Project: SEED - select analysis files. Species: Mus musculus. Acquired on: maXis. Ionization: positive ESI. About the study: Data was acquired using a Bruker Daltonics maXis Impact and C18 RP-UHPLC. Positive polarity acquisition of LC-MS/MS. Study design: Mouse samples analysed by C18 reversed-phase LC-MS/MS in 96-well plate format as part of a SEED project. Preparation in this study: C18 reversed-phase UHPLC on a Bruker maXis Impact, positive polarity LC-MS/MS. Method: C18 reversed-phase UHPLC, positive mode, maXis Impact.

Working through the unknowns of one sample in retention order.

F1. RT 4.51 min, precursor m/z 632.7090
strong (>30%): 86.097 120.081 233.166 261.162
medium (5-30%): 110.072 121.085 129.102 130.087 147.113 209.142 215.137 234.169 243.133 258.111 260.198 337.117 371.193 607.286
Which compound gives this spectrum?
Low-mass fragments fit 86.097 C5H12N+.

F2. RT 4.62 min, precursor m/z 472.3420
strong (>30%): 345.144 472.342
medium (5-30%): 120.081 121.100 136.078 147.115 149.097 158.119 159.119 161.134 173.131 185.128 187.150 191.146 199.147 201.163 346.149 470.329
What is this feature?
Low-mass fragments fit 161.134 C12H17+.

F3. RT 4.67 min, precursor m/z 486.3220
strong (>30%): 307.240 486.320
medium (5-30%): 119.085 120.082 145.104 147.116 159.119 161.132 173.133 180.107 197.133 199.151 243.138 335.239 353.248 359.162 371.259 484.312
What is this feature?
Best ion formula, uncertain: C29H44NO5+. This scan alone may not settle the call. (p = 0.73).
Assigned peaks: 120.082: C8H10N+; 147.116: C11H15+; 159.119: C12H15+; 161.132: C12H17+; 173.133: C13H17+; 197.133: C15H17+; 243.138: C16H19O2+; 335.239: C24H31O+; 353.248: C24H33O2+; 371.259: C24H35O3+; 486.320: C29H44NO5+ (precursor)

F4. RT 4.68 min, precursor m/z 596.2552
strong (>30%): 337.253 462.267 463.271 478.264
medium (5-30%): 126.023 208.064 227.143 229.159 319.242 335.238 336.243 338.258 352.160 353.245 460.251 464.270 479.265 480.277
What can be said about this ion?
[M+H]+ of C26H45NO10S2; a weak lead is 3-Sulfocholyltaurine, CC(CCC(=O)NCCS(=O)(=O)O)C1CCC2C3C(O)CC4CC(OS(=O)(=O)O)CCC4(C)C3CC(O)C12C or something close to it. (p = 0.52).
Possible structures for C26H45NO10S2 [M+H]+ (probability): 3-Sulfocholyltaurine, CC(CCC(=O)NCCS(=O)(=O)O)C1CCC2C3C(O)CC4CC(OS(=O)(=O)O)CCC4(C)C3CC(O)C12C (0.40); CC(CCC(=O)NCCS(=O)(=O)O)C1CCC2C3C(OS(=O)(=O)O)CC4CC(O)CCC4(C)C3CC(O)C12C (0.13); CC(CCC(=O)NCCS(=O)(=O)O)C1CCC2C3C(OS(=O)(=O)O)C(O)C4CC(O)CCC4(C)C3CCC12C (0.06); something else (0.41)
Assigned peaks: 126.023: C2H8NO3S+; 208.064: C7H14NO4S+; 227.143: C16H19O+; 229.159: C16H21O+; 319.242: C24H31+; 335.238: C24H31O+; 337.253: C24H33O+; 478.264: C22H40NO10+

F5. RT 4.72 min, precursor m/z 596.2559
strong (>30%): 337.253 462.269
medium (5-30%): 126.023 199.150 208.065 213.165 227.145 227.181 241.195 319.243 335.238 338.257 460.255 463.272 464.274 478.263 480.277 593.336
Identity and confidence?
[M+H]+ of C26H45NO10S2; a weak lead is 3-Sulfocholyltaurine, CC(CCC(=O)NCCS(=O)(=O)O)C1CCC2C3C(O)CC4CC(OS(=O)(=O)O)CCC4(C)C3CC(O)C12C or something close to it. (p = 0.52).
Possible structures for C26H45NO10S2 [M+H]+ (probability): 3-Sulfocholyltaurine, CC(CCC(=O)NCCS(=O)(=O)O)C1CCC2C3C(O)CC4CC(OS(=O)(=O)O)CCC4(C)C3CC(O)C12C (0.40); CC(CCC(=O)NCCS(=O)(=O)O)C1CCC2C3C(OS(=O)(=O)O)CC4CC(O)CCC4(C)C3CC(O)C12C (0.13); CC(CCC(=O)NCCS(=O)(=O)O)C1CCC2C3C(OS(=O)(=O)O)C(O)C4CC(O)CCC4(C)C3CCC12C (0.06); something else (0.41)
Assigned peaks: 126.023: C2H8NO3S+; 199.150: C15H19+; 208.065: C7H14NO4S+; 213.165: C16H21+; 227.145: C16H19O+; 227.181: C17H23+; 241.195: C18H25+; 319.243: C24H31+; 335.238: C24H31O+; 337.253: C24H33O+; 462.269: C22H40NO9+

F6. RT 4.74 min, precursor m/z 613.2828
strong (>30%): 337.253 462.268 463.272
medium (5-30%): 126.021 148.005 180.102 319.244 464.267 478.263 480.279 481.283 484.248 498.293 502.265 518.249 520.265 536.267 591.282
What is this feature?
Best ion formula, uncertain: C26H49N2O10S2+. (p = 0.71).
Possible structures for C26H45NO10S2 [M+NH4]+ (probability): 3-Sulfocholyltaurine, CC(CCC(=O)NCCS(=O)(=O)O)C1CCC2C3C(O)CC4CC(OS(=O)(=O)O)CCC4(C)C3CC(O)C12C (0.41); CC(CCC(=O)NCCS(=O)(=O)O)C1CCC2C3C(OS(=O)(=O)O)CC4CC(O)CCC4(C)C3CC(O)C12C (0.06); something else (0.53)
Assigned peaks: 180.102: C10H14NO2+; 462.268: C22H40NO9+; 480.279: C22H42NO10+; 498.293: C23H48NO6S2+; 518.249: C21H44NO9S2+ (C5H5NO lost); 520.265: C21H46NO9S2+ (C5H3NO lost)

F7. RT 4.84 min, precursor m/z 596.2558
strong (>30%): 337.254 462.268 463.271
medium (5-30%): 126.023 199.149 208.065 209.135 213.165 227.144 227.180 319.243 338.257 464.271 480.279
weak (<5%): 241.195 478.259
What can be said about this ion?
[M+H]+ of C26H45NO10S2; a weak lead is 3-Sulfocholyltaurine, CC(CCC(=O)NCCS(=O)(=O)O)C1CCC2C3C(O)CC4CC(OS(=O)(=O)O)CCC4(C)C3CC(O)C12C or something close to it. (p = 0.53).
Possible structures for C26H45NO10S2 [M+H]+ (probability): 3-Sulfocholyltaurine, CC(CCC(=O)NCCS(=O)(=O)O)C1CCC2C3C(O)CC4CC(OS(=O)(=O)O)CCC4(C)C3CC(O)C12C (0.40); CC(CCC(=O)NCCS(=O)(=O)O)C1CCC2C3C(OS(=O)(=O)O)CC4CC(O)CCC4(C)C3CC(O)C12C (0.13); CC(CCC(=O)NCCS(=O)(=O)O)C1CCC2C3C(OS(=O)(=O)O)C(O)C4CC(O)CCC4(C)C3CCC12C (0.06); something else (0.41)
Assigned peaks: 126.023: C2H8NO3S+; 199.149: C15H19+; 208.065: C7H14NO4S+; 213.165: C16H21+; 227.144: C16H19O+; 227.180: C17H23+; 241.195: C18H25+; 319.243: C24H31+; 337.254: C24H33O+

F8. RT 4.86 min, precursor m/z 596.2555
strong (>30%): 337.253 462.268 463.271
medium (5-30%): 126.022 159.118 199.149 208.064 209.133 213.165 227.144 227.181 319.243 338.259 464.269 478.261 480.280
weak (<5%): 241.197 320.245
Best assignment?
[M+H]+ of C26H45NO10S2; a weak lead is 3-Sulfocholyltaurine, CC(CCC(=O)NCCS(=O)(=O)O)C1CCC2C3C(O)CC4CC(OS(=O)(=O)O)CCC4(C)C3CC(O)C12C or something close to it. Likely class: Steroids and steroid derivatives. (p = 0.52).
Possible structures for C26H45NO10S2 [M+H]+ (probability): 3-Sulfocholyltaurine, CC(CCC(=O)NCCS(=O)(=O)O)C1CCC2C3C(O)CC4CC(OS(=O)(=O)O)CCC4(C)C3CC(O)C12C (0.40); CC(CCC(=O)NCCS(=O)(=O)O)C1CCC2C3C(OS(=O)(=O)O)CC4CC(O)CCC4(C)C3CC(O)C12C (0.13); CC(CCC(=O)NCCS(=O)(=O)O)C1CCC2C3C(OS(=O)(=O)O)C(O)C4CC(O)CCC4(C)C3CCC12C (0.06); something else (0.41)
Assigned peaks: 126.022: C2H8NO3S+; 159.118: C12H15+; 199.149: C15H19+; 208.064: C7H14NO4S+; 209.133: C16H17+; 213.165: C16H21+; 227.144: C16H19O+; 227.181: C17H23+; 241.197: C18H25+; 319.243: C24H31+; 337.253: C24H33O+

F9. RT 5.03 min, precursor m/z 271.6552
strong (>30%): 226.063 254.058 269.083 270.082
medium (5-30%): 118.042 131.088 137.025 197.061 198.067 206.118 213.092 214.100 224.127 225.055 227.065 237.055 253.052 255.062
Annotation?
Unknown.

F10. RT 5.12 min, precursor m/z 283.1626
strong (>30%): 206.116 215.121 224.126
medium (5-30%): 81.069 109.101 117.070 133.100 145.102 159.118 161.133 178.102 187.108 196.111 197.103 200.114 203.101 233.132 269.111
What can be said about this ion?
Not annotated.

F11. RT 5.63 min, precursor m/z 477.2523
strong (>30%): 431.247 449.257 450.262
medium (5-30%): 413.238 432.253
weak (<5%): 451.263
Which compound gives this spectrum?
Mass differences fit CO to 449.257, CH2O2 to 431.247.

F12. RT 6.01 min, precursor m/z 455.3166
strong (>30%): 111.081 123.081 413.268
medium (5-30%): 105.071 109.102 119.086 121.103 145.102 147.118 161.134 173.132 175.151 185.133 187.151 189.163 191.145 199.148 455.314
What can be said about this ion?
Best ion formula, uncertain: C29H43O4+. (p = 0.58).
Assigned peaks: 105.071: C8H9+; 109.102: C8H13+; 111.081: C7H11O+; 119.086: C9H11+; 121.103: C9H13+; 123.081: C8H11O+; 145.102: C11H13+; 147.118: C11H15+; 161.134: C12H17+; 173.132: C13H17+; 185.133: C14H17+; 189.163: C14H21+; 191.145: C13H19O+; 199.148: C15H19+; 413.268: C26H37O4+ (C3H6 lost); 455.314: C29H43O4+ (precursor)

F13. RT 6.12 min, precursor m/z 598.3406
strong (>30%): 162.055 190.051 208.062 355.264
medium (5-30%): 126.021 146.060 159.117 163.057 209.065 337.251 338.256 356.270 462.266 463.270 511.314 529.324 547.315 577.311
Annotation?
Formula candidates: C31H52NO8S+, score 0.11.

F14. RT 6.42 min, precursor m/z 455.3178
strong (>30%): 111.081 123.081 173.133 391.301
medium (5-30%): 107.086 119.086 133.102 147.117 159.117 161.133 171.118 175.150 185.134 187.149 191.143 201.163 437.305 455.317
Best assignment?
Ion C29H43O4+, likely [M+H]+ of C29H42O4; structure open. (p = 0.72).
Assigned peaks: 107.086: C8H11+; 111.081: C7H11O+; 119.086: C9H11+; 123.081: C8H11O+; 133.102: C10H13+; 147.117: C11H15+; 159.117: C12H15+; 161.133: C12H17+; 171.118: C13H15+; 173.133: C13H17+; 175.150: C13H19+; 185.134: C14H17+; 187.149: C14H19+; 191.143: C13H19O+; 201.163: C15H21+; 391.301: C28H39O+ (CH2O2 + H2O lost); 437.305: C29H41O3+ (H2O lost); 455.317: C29H43O4+ (precursor)

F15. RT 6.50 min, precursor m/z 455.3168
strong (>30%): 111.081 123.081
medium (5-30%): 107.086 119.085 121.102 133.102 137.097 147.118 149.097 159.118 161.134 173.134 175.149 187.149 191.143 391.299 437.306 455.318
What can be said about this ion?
Ion C29H43O4+, likely [M+H]+ of C29H42O4; structure open. (p = 0.73).
Assigned peaks: 107.086: C8H11+; 111.081: C7H11O+; 119.085: C9H11+; 121.102: C9H13+; 123.081: C8H11O+; 133.102: C10H13+; 137.097: C9H13O+; 147.118: C11H15+; 149.097: C10H13O+; 159.118: C12H15+; 161.134: C12H17+; 173.134: C13H17+; 175.149: C13H19+; 187.149: C14H19+; 191.143: C13H19O+; 391.299: C28H39O+ (CH2O2 + H2O lost); 437.306: C29H41O3+ (H2O lost); 455.318: C29H43O4+ (precursor)

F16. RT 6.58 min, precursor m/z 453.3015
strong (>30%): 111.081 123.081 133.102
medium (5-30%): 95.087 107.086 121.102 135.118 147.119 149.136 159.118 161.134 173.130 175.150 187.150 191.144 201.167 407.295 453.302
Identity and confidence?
Ion C29H41O4+, likely [M+H]+ of C29H40O4; structure open. (p = 0.83).
Assigned peaks: 95.087: C7H11+; 107.086: C8H11+; 111.081: C7H11O+; 121.102: C9H13+; 123.081: C8H11O+; 133.102: C10H13+; 135.118: C10H15+; 159.118: C12H15+; 161.134: C12H17+; 175.150: C13H19+; 187.150: C14H19+; 191.144: C13H19O+; 407.295: C28H39O2+ (CH2O2 lost); 453.302: C29H41O4+ (precursor)

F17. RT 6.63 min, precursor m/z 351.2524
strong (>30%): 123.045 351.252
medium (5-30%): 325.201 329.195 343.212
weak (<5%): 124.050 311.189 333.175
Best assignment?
A weak lead: FA 18:1;O2 methyl ester, C19H36O4, [M+Na]+. Another ion of the same compound would help confirm this. (p = 0.56).
Assigned peaks: 123.045: C7H7O2+; 351.252: C19H36NaO4+ (precursor)

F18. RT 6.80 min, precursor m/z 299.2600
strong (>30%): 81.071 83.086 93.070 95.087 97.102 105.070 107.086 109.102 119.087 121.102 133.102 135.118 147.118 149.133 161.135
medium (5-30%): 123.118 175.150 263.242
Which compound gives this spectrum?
A weak lead: FA 18:1;O, C18H34O3, [M+H]+. (p = 0.51).
Assigned peaks: 81.071: C6H9+; 83.086: C6H11+; 93.070: C7H9+; 95.087: C7H11+; 97.102: C7H13+; 105.070: C8H9+; 107.086: C8H11+; 109.102: C8H13+; 119.087: C9H11+; 121.102: C9H13+; 123.118: C9H15+; 133.102: C10H13+; 135.118: C10H15+; 147.118: C11H15+; 149.133: C11H17+

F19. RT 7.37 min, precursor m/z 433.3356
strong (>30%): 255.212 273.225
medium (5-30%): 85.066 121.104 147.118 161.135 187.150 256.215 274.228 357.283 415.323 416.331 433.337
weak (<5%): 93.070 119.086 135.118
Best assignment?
[M+H]+ of C27H44O4; a weak lead is Barbourgenin, CC1C2C(CC3C4CCC5CC(O)CCC5(C)C4CCC32C)OC12CCC(CO)CO2 or something close to it. (p = 0.50).
Assigned peaks: 85.066: C5H9O+; 93.070: C7H9+; 119.086: C9H11+; 135.118: C10H15+; 147.118: C11H15+; 187.150: C14H19+; 255.212: C19H27+; 273.225: C19H29O+; 357.283: C24H37O2+ (C3H8O2 lost); 415.323: C27H43O3+ (H2O lost); 433.337: C27H45O4+ (precursor)

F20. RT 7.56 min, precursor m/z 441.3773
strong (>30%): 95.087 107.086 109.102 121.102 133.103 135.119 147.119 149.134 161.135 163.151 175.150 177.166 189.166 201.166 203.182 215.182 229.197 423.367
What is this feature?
Composition C30H49O2+; not identified further. (p = 1.00).
Assigned peaks: 95.087: C7H11+; 107.086: C8H11+; 109.102: C8H13+; 121.102: C9H13+; 133.103: C10H13+; 135.119: C10H15+; 149.134: C11H17+; 175.150: C13H19+; 189.166: C14H21+; 201.166: C15H21+; 215.182: C16H23+; 229.197: C17H25+; 423.367: C30H47O+ (H2O lost)

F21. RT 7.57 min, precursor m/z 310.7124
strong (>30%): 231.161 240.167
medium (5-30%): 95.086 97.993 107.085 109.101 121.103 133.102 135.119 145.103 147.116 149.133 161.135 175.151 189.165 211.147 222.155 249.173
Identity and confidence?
Low-mass fragments fit 109.101 C8H13+, 95.086 C7H11+.

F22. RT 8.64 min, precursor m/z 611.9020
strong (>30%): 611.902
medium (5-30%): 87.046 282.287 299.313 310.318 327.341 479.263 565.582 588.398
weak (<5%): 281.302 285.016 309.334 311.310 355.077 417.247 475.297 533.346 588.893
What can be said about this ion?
Low-mass fragments fit 87.046 C4H7O2+.

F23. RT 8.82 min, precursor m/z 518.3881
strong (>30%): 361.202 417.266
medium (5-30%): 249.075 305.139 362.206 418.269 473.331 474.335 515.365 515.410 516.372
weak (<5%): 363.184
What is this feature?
Formula candidates: C31H52NO5+, score 0.29. Mass differences fit C2H7N to 473.331.

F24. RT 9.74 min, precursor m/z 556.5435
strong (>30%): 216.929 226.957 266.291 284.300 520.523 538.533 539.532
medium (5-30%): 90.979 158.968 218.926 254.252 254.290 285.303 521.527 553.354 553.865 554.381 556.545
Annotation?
Mass differences fit H2O to 538.533, 2 H2O to 520.523.

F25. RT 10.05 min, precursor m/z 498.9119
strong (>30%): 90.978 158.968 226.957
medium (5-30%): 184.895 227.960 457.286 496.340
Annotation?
Reads as inorganic or metal-containing ion. (p = 0.80)
